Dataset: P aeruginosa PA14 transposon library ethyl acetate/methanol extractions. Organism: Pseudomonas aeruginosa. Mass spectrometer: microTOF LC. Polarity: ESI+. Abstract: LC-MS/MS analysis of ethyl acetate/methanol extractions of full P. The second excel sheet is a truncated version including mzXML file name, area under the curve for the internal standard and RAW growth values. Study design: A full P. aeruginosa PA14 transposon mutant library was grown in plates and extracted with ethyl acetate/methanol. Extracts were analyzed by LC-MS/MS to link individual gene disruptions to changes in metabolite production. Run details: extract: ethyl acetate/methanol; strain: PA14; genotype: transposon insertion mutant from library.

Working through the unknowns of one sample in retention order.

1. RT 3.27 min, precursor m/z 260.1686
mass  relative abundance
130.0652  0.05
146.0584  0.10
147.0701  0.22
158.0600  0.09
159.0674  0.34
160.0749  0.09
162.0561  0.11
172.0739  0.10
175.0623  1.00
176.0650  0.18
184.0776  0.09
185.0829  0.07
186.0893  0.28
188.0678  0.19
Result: Reads as calcium adduct ion (CaC15H26N+).

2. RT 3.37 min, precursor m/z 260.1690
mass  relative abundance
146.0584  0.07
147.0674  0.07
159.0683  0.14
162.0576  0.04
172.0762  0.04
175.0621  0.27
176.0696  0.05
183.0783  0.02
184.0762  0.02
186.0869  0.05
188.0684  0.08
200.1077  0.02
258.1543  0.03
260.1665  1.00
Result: Reads as calcium adduct ion (CaC15H26N+).

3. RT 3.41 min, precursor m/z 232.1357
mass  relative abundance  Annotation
130.0680  0.04
132.0455  0.04  C8H6NO+ (loss of C6H12O)
133.0657  0.03  C9H9O+ (loss of C5H9NO)
146.0591  0.15  C9H8NO+ (loss of C5H10O)
147.0693  0.29
148.0695  0.09
157.0519  0.03
162.0541  0.04  C9H8NO2+ (loss of C5H10)
175.0647  0.61
176.0675  0.10
186.0556  0.03
188.0724  0.05  C11H10NO2+ (loss of C3H8)
229.1073  0.03
232.1349  1.00  C14H18NO2+ (precursor)
Result: Ion C14H18NO2+, likely [M+H]+ of C14H17NO2; structure open.

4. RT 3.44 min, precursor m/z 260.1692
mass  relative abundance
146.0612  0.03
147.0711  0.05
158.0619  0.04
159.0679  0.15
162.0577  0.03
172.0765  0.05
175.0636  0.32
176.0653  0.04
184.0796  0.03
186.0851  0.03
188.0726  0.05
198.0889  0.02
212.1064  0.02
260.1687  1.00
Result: Reads as calcium adduct ion (CaC15H26N+). This scan alone may not settle the call.

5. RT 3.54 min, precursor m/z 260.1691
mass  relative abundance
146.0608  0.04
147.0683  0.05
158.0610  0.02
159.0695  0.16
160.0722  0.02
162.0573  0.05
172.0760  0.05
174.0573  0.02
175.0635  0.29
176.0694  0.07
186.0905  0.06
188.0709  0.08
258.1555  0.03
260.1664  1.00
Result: Reads as calcium adduct ion (CaC15H26N+).

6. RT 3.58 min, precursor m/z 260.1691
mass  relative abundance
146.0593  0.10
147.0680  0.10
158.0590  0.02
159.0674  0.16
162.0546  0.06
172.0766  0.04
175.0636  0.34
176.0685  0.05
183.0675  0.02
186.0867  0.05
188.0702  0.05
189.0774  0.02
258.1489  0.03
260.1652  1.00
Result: Reads as calcium adduct ion (CaC15H26N+).

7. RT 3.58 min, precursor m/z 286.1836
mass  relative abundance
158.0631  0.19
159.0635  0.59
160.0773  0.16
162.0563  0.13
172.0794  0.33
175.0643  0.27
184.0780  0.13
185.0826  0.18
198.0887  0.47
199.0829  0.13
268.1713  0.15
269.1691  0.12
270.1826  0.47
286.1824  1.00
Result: Best ion formula, uncertain: C18H24NO2+. This scan alone may not settle the call.

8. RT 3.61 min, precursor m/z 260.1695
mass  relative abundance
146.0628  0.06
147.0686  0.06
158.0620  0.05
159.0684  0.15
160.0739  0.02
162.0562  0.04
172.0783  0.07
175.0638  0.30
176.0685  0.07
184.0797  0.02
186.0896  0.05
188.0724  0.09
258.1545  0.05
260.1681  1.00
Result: Reads as calcium adduct ion (CaC15H26N+).

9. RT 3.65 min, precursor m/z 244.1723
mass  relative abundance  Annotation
121.0484  0.02
146.0587  0.04  C9H8NO+ (*c1cc(=O)c2ccccc2[nH]1)
159.0693  0.48
160.0714  0.07
162.0476  0.02
172.0765  0.28  C11H10NO+ (*CCc1cc(=O)c2ccccc2[nH]1)
173.0824  0.10
175.0595  0.04
184.0755  0.09
185.0867  0.06
187.0917  0.03
238.7885  0.02
242.1559  0.10
244.1690  1.00  C16H22NO+ (precursor)
Result: [M+H]+ of C16H21NO, probably HHQ, CCCCCCCc1cc(=O)c2ccccc2[nH]1. This scan alone may not settle the call.
Candidates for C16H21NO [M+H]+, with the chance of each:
72% HHQ, CCCCCCCc1cc(=O)c2ccccc2[nH]1
28% none of these

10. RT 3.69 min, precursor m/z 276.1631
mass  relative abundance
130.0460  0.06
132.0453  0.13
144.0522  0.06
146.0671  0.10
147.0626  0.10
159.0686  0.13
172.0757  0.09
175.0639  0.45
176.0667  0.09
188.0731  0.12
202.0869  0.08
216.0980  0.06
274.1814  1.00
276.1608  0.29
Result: Best ion formula, uncertain: C16H22NO3+. This scan alone may not settle the call. Some main peaks are unassigned, so the spectrum may be mixed.

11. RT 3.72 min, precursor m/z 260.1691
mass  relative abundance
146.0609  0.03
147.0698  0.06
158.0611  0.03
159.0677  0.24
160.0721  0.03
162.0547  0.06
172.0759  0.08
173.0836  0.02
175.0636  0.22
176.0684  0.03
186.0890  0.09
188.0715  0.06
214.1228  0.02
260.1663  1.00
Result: Reads as calcium adduct ion (CaC15H26N+).

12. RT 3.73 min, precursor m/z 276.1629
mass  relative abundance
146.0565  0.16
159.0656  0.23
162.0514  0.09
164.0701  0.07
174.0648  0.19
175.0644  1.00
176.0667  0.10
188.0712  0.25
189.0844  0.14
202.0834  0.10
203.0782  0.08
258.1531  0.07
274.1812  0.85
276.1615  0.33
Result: Ion C16H22NO3+, likely [M+H]+ of C16H21NO3; structure open.

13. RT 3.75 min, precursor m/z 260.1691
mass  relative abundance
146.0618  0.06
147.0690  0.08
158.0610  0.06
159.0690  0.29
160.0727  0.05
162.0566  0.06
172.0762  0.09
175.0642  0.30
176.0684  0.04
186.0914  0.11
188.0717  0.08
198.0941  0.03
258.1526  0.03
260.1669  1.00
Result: Reads as calcium adduct ion (CaC15H26N+).

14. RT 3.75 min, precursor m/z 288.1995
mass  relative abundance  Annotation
146.0609  0.12  C9H8NO+ (loss of C9H18O)
158.0599  0.12  C10H8NO+ (loss of C8H18O)
159.0682  0.61
160.0745  0.16
175.0683  0.10
183.0715  0.15
184.0749  0.19
185.0806  0.21
186.0854  0.10
198.0913  0.30
270.1874  1.00  C18H24NO+ (loss of H2O)
271.1911  0.24
286.1826  0.49
288.1964  0.91  C18H26NO2+ (precursor)
Result: Best ion formula, uncertain: C18H26NO2+. This scan alone may not settle the call.

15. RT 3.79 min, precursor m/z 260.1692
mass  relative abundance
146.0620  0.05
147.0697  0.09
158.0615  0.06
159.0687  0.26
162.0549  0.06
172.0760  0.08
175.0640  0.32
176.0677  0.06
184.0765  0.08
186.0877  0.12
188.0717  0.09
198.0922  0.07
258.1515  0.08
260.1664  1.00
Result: Reads as calcium adduct ion (CaC15H26N+).

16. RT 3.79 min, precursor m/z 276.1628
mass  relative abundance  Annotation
104.0464  0.07
146.0625  0.11
159.0697  0.08
169.9687  0.06
175.0632  0.74
176.0673  0.08
186.0904  0.15  C12H12NO+ (loss of C4H10O2)
188.0715  0.15  C11H10NO2+ (loss of C5H12O)
189.0739  0.13
200.1011  0.07
202.0846  0.23  C12H12NO2+ (loss of C4H10O)
216.1022  0.06  C13H14NO2+ (loss of C3H8O)
274.1824  1.00
276.1612  0.49  C16H22NO3+ (precursor)
Result: Best ion formula, uncertain: C16H22NO3+. This scan alone may not settle the call.
Candidates, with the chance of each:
8% 2-heptyl-1,3-dihydroxyquinolin-4-one, CCCCCCCc1c(O)c(=O)c2ccccc2n1O as [M+H]+
6% 1-hydroxy-2-(7-hydroxyheptyl)quinolin-1-ium-4-ol, OCCCCCCCc1cc(O)c2ccccc2[n+]1O as [M+H]+
6% 3-hydroxy-2-(7-hydroxyheptyl)-1H-quinolin-4-one, OCCCCCCCc1nc2ccccc2c(O)c1O as [M+H]+ (in silico)
80% none of these

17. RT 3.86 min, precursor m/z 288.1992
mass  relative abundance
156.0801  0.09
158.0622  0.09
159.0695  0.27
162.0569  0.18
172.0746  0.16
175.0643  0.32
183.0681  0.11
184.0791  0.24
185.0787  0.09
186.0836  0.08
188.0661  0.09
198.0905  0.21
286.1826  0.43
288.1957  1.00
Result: Best ion formula, uncertain: C18H26NO2+.

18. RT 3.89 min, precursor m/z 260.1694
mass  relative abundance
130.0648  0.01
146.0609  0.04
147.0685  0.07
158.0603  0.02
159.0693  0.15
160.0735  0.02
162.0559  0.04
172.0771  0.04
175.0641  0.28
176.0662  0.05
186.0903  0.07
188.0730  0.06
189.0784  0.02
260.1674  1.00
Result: Reads as calcium adduct ion (CaC15H26N+).

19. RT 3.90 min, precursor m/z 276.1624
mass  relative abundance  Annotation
146.0587  0.17  C9H8NO+ (loss of C7H14O2)
147.0679  0.11
159.0681  0.09
175.0636  0.85
176.0618  0.07
178.0568  0.09
188.0740  0.14
189.0765  0.18
191.0594  0.06
202.0878  0.15  C12H12NO2+ (loss of C4H10O)
230.1220  0.06
273.1998  0.08
274.1842  1.00
276.1623  0.32  C16H22NO3+ (precursor)
Result: Best ion formula, uncertain: C16H22NO3+. This scan alone may not settle the call.
Candidates, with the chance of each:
8% 2-heptyl-1,3-dihydroxyquinolin-4-one, CCCCCCCc1c(O)c(=O)c2ccccc2n1O as [M+H]+
6% 1-hydroxy-2-(7-hydroxyheptyl)quinolin-1-ium-4-ol, OCCCCCCCc1cc(O)c2ccccc2[n+]1O as [M+H]+
6% 3-hydroxy-2-(7-hydroxyheptyl)-1H-quinolin-4-one, OCCCCCCCc1nc2ccccc2c(O)c1O as [M+H]+ (in silico)
80% none of these

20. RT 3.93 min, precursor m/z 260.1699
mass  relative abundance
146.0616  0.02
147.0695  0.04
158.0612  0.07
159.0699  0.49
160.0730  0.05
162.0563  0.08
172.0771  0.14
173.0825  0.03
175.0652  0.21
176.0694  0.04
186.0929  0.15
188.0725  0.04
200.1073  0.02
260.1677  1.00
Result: Reads as calcium adduct ion (CaC15H26N+).

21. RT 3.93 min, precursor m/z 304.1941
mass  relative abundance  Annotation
146.0601  0.15  C9H8NO+ (loss of C9H18O2)
174.0531  0.09  C10H8NO2+ (loss of C8H18O)
175.0645  0.34
176.0698  0.05
184.0789  0.05
186.0509  0.09
188.0718  0.10  C11H10NO2+ (loss of C7H16O)
198.0899  0.08
216.0849  0.06
286.1807  1.00  C18H24NO2+ (loss of H2O)
287.1851  0.19
288.1894  0.04
302.1769  0.07
304.1901  0.08  C18H26NO3+ (precursor)
Result: Best ion formula, uncertain: C18H26NO3+. This scan alone may not settle the call.

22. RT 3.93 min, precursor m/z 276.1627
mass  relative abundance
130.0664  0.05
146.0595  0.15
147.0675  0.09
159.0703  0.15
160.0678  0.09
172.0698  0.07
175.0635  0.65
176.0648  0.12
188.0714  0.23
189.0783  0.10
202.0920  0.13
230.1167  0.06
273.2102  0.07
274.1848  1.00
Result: Best ion formula, uncertain: C16H22NO3+. This scan alone may not settle the call.

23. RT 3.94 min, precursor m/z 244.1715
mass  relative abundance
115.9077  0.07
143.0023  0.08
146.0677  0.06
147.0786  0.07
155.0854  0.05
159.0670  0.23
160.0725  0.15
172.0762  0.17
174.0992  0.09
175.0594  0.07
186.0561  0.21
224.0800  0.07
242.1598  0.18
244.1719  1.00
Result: Best ion formula, uncertain: C16H22NO+.

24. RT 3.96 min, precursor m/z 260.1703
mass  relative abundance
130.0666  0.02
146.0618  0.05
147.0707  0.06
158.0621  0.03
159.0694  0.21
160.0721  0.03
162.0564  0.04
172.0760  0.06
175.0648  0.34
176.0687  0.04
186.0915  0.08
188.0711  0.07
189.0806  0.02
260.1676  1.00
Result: Reads as calcium adduct ion (CaC15H26N+).

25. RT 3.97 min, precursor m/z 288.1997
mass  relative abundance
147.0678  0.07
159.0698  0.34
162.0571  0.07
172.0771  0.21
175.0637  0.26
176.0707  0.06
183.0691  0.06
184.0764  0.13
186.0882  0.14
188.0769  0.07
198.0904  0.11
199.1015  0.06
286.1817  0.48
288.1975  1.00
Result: Ion formula C18H26NO2+; adduct and structure open.

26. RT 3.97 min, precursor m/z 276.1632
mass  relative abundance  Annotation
146.0583  0.11  C9H8NO+ (loss of C7H14O2)
147.0703  0.18
159.0653  0.17
173.0827  0.06
174.0614  0.11
175.0635  1.00
176.0670  0.09
178.0518  0.09  C9H8NO3+ (loss of C7H14)
188.0686  0.27  C11H10NO2+ (loss of C5H12O)
189.0799  0.10
202.0859  0.15  C12H12NO2+ (loss of C4H10O)
230.1169  0.05  C14H16NO2+ (loss of C2H6O)
273.2019  0.11
274.1805  0.65
Result: Best ion formula, uncertain: C16H22NO3+. This scan alone may not settle the call.
Candidates, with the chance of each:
9% 2-heptyl-1,3-dihydroxyquinolin-4-one, CCCCCCCc1c(O)c(=O)c2ccccc2n1O as [M+H]+
7% 1-hydroxy-2-(7-hydroxyheptyl)quinolin-1-ium-4-ol, OCCCCCCCc1cc(O)c2ccccc2[n+]1O as [M+H]+
7% 3-hydroxy-2-(7-hydroxyheptyl)-1H-quinolin-4-one, OCCCCCCCc1nc2ccccc2c(O)c1O as [M+H]+ (in silico)
77% none of these

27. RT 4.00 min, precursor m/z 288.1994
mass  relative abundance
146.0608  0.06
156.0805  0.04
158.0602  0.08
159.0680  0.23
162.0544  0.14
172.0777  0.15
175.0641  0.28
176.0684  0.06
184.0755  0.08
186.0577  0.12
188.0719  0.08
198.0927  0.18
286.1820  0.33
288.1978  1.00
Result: Ion formula C18H26NO2+; adduct and structure open.

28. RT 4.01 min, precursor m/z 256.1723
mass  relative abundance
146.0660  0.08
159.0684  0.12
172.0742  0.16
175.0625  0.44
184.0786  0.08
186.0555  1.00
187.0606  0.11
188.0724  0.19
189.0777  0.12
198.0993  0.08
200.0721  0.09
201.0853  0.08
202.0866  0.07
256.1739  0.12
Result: Best ion formula, uncertain: C17H22NO+. Some main peaks are unassigned, so the spectrum may be mixed.

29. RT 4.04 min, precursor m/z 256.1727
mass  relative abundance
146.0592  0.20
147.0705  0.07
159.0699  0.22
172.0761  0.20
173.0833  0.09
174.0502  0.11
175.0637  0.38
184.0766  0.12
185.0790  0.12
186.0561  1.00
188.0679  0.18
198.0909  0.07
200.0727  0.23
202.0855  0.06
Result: Reads as calcium adduct ion (CaC13H28O2+).
